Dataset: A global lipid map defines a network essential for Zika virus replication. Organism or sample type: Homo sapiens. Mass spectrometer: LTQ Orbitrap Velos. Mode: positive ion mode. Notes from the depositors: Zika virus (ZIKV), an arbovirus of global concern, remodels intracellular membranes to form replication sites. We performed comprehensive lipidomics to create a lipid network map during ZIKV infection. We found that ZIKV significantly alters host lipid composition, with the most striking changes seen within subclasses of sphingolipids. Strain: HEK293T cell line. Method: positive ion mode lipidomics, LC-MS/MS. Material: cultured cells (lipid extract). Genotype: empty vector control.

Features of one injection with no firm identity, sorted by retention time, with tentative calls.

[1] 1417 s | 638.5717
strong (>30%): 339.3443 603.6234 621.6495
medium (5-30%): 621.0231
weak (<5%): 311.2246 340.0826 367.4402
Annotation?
Ion formula C39H76NO5+; adduct and structure open. This scan alone may not settle the call. Some main peaks are unassigned, so the spectrum may be mixed.

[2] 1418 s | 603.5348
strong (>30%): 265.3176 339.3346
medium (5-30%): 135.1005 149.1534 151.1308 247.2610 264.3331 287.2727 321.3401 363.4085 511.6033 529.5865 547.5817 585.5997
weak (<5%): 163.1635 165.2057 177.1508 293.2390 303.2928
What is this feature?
Best ion formula, uncertain: C39H71O4+. Some main peaks are unassigned, so the spectrum may be mixed.

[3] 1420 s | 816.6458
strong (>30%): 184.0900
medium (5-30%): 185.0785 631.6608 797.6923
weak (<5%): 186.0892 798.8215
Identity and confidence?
Best ion formula, uncertain: C46H91NO8P+.

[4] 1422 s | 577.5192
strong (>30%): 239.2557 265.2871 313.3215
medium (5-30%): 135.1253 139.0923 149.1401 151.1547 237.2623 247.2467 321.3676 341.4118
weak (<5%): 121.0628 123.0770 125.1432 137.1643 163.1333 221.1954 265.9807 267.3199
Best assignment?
Ion formula C37H69O4+; adduct and structure open. This scan alone may not settle the call.

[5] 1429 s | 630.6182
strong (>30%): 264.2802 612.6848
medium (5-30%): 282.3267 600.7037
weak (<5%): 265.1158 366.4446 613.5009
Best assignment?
Ion formula C42H80NO2+; adduct and structure open. This scan alone may not settle the call. Some main peaks are unassigned, so the spectrum may be mixed.

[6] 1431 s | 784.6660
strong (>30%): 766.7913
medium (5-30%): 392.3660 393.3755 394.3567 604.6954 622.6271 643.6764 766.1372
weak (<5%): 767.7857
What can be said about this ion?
Best ion formula, uncertain: C46H90NO8+. Some main peaks are unassigned, so the spectrum may be mixed.

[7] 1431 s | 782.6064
strong (>30%): 391.4427 392.3278 [C21H47NO3P+]
medium (5-30%): 393.0092 420.3890 764.6894
weak (<5%): 641.6952
What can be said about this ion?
Best ion formula, uncertain: C45H85NO7P+. Class: Glycerophospholipids. Confidence 0.81.

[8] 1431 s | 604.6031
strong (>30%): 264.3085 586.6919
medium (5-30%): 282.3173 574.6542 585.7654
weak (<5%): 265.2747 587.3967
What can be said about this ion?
Ion formula C40H78NO2+; adduct and structure open. This scan alone may not settle the call. Some main peaks are unassigned, so the spectrum may be mixed.

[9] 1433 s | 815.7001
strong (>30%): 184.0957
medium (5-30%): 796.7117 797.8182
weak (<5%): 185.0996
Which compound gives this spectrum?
Best ion formula, uncertain: C47H96N2O6P+. This scan alone may not settle the call.

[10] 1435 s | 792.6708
strong (>30%): 264.2692 [C18H34N+]
medium (5-30%): 252.2692 [C17H34N+] 262.2538 [C18H32N+] 282.2798 [C18H36NO+] 614.6252 [C42H80NO+]
Best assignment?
Probably HexCer 42:2;O2, C48H91NO8, as [M+H-H2O]+. Confidence 0.81.

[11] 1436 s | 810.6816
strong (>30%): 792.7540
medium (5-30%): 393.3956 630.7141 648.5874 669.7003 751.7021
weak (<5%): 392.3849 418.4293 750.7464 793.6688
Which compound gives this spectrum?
Ion formula C48H92NO8+; adduct and structure open. This scan alone may not settle the call. Some main peaks are unassigned, so the spectrum may be mixed.

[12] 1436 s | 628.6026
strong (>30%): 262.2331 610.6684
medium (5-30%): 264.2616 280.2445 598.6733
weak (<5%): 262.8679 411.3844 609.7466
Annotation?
Ion formula C42H78NO2+; adduct and structure open. This scan alone may not settle the call. Some main peaks are unassigned, so the spectrum may be mixed.

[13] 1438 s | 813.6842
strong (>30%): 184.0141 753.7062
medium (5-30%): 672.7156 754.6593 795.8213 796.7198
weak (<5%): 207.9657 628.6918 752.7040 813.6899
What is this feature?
Best ion formula, uncertain: C47H94N2O6P+. This scan alone may not settle the call. Confidence 0.70.

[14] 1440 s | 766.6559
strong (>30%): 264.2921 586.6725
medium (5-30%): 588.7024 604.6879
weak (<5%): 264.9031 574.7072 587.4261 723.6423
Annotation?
Ion formula C46H88NO7+; adduct and structure open. This scan alone may not settle the call. Some main peaks are unassigned, so the spectrum may be mixed.

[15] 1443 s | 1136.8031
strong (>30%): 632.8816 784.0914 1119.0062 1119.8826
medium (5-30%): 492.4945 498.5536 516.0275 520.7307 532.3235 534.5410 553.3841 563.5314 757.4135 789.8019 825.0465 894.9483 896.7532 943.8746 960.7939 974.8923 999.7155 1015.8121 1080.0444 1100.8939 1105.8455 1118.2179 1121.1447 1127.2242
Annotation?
Best ion formula, uncertain: C60H114NO18+. This scan alone may not settle the call.
